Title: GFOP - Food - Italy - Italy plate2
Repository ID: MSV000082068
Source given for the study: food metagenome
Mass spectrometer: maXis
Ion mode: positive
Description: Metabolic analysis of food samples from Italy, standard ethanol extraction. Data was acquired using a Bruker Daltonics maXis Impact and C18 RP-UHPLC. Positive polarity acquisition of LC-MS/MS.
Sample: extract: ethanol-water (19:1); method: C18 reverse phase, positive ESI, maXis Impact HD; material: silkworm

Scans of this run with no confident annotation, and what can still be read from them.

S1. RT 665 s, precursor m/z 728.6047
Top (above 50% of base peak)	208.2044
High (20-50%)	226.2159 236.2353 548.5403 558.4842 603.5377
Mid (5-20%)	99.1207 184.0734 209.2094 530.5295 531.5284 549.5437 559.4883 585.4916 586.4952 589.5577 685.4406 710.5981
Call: Ion formula C42H82NO8+; adduct and structure open.

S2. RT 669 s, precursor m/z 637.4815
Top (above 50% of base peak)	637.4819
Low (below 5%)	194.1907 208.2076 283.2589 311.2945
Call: Ion formula probably C39H66NaO5+. A better scan would help confirm this.

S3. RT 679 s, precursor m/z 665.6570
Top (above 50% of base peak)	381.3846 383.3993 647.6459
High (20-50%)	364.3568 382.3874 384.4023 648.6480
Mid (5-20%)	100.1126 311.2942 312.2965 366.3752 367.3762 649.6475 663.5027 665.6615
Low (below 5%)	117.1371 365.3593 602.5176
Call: Neutral losses: H2O to 647.6459. Ranked ion formulas (unconfirmed): C42H85N2O3+ (score 0.87, explains 48%). Top candidate: [M+H]+ of C42H84N2O3. Assuming C42H85N2O3+: main product ions: 647.6459 C42H83N2O2+, 383.3993 C24H51N2O+, 381.3846 C24H49N2O+, 364.3568 C24H46NO+, 311.2942 C20H39O2+, 100.1126 C6H14N+. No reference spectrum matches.

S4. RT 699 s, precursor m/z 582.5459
Top (above 50% of base peak)	208.2059 [C14H26N+]
High (20-50%)	196.2063 [C13H26N+] 226.2147
Mid (5-20%)	209.2089 546.5227 [C36H68NO2+ (2 H2O lost)] 566.5461 579.6672
Low (below 5%)	227.2235 535.5193 580.6729
Call: Tentatively the lipid Cer 36:1;O3 (C36H71NO4, [M+H]+).

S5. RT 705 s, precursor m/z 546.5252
Top (above 50% of base peak)	206.1902 [C14H24N+]
Mid (5-20%)	207.1935
Low (below 5%)	224.2005 234.2216 [C16H28N+]
Call: Ion formula probably C36H68NO2+. Class: Fatty Acyls.

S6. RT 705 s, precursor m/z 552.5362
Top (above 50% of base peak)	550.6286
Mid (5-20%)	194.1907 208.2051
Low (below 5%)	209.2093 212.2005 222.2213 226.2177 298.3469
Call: Ion formula probably C35H70NO3+. Much of the strong signal is not assigned to this ion.

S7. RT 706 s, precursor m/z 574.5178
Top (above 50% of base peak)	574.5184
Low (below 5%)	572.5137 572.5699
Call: Ion formula probably C35H69NNaO3+. Another ion of the same compound would help confirm this.

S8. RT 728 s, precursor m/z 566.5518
Top (above 50% of base peak)	208.2060 [C14H26N+]
Mid (5-20%)	196.2062 [C13H26N+] 209.2094 226.2169 [C14H28NO+] 236.2374 [C16H30N+]
Low (below 5%)	227.2198 237.2408 254.2472 548.5410 [C36H70NO2+ (H2O lost)]
Call: Tentatively the lipid Cer 36:1;O2 (C36H71NO3, [M+H]+).

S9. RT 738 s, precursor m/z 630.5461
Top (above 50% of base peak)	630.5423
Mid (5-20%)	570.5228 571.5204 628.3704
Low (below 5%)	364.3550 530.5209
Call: Reads as inorganic or metal-containing ion.

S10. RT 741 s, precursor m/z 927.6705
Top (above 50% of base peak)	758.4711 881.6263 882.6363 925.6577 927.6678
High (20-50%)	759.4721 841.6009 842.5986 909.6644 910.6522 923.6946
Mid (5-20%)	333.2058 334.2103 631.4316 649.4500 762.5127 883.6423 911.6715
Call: Neutral losses: C2H6O to 881.6263. No confident formula. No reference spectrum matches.

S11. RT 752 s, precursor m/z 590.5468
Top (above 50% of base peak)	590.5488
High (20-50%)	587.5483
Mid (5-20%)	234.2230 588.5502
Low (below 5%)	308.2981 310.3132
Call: Ion formula C36H73NNaO3+; adduct and structure open. Another ion of the same compound would help confirm this.

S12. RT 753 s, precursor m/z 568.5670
Top (above 50% of base peak)	550.5563 [C36H72NO2+ (H2O lost)]
High (20-50%)	210.2211 [C14H28N+] 228.2312 [C14H30NO+] 256.2632 [C16H34NO+] 340.3578 [C22H46NO+] 551.5590
Mid (5-20%)	109.1013 [C8H13+] 198.2229 229.2350 238.2515 246.2424 [C14H32NO2+] 312.3257 [C20H42NO+] 341.3581 532.5412 533.5454 568.5658 [C36H74NO3+ (precursor)]
Low (below 5%)	313.3289 552.5637
Call: Tentatively the lipid Cer 36:0;O2 (C36H73NO3, [M+H]+).

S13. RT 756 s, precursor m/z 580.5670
Top (above 50% of base peak)	208.2060 [C14H26N+]
Mid (5-20%)	196.2056 [C13H26N+] 209.2103 222.2227 [C15H28N+] 226.2171 [C14H28NO+] 562.5574 [C37H72NO2+ (H2O lost)] 577.5155 578.6620
Low (below 5%)	109.1002 194.1898 227.2225 240.2333 563.5654 578.5222
Call: Probably Cer 37:1;O2, C37H73NO3, as [M+H]+.

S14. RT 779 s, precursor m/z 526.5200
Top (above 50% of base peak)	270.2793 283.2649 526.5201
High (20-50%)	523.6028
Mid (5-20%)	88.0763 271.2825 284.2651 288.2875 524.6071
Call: Ion formula probably C33H68NO3+. This spectrum alone may not be enough to confirm it.

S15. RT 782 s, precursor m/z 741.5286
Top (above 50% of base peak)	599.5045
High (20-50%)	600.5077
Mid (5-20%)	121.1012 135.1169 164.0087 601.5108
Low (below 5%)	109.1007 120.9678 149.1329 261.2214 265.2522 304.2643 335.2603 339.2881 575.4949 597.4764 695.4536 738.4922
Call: Small ions: 135.1169 C10H15+, 121.1012 C9H13+. No confident formula. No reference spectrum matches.
